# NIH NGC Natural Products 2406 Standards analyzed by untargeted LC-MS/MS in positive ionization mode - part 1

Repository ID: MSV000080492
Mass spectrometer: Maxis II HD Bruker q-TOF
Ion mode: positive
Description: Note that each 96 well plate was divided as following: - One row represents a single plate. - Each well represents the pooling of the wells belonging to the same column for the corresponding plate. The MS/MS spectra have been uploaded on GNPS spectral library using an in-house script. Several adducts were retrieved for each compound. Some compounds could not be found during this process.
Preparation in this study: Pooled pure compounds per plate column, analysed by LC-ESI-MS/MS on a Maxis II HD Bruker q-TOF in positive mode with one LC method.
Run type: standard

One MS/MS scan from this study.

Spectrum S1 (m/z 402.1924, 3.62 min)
(402.195 100) C22H28NO6+ precursor;(342.168 30) C20H24NO4+ (C2H4O2 lost);(230.080 21) C13H12NO3+;(300.164 21);(283.158 20);
(213.077 18) C10H13O5+;(212.073 17);(226.088 17) C14H12NO2+;(284.163 16) C18H22NO2+;(214.086 15) C13H12NO2+;
(186.059 13);(211.060 10) C10H11O5+;(328.151 10) C19H22NO4+ (C3H6O2 lost);(170.095 10) C12H12N+;(229.073 9);
(156.082 8) C11H10N+;(316.167 8);(111.075 8);(195.115 7) C15H15+;(243.092 7);
(242.133 7);(360.161 7);(214.050 7) C12H8NO3+;(109.099 7);(197.134 6) C15H17+;
(227.168 6);(325.165 6) C17H25O6+ (C5H3N lost);(107.085 6) C8H11+;(131.086 6) C10H11+;(233.139 6) C11H21O5+;
(230.155 6) C15H20NO+;(271.162 6);(153.073 5);(184.075 5) C12H10NO+;(343.192 5) C21H27O4+ (CHNO2 lost);
(144.077 5)
Result: Best ion formula, uncertain: C22H28NO6+. A better scan would help confirm this.
Possible structures for C22H27NO6 [M+H]+ (probability): CCC(C)C=C(C)C=Cc1cc2c(cn1)C(=O)C(C)(OC(C)=O)C2(O)C(=O)OC, p=0.16 | CCC(C)C=C(C)C=Cc1cc2c(cn1)C(=O)C(C)(O)C2(OC(C)=O)C(=O)OC (in silico), p=0.03 | other, p=0.81
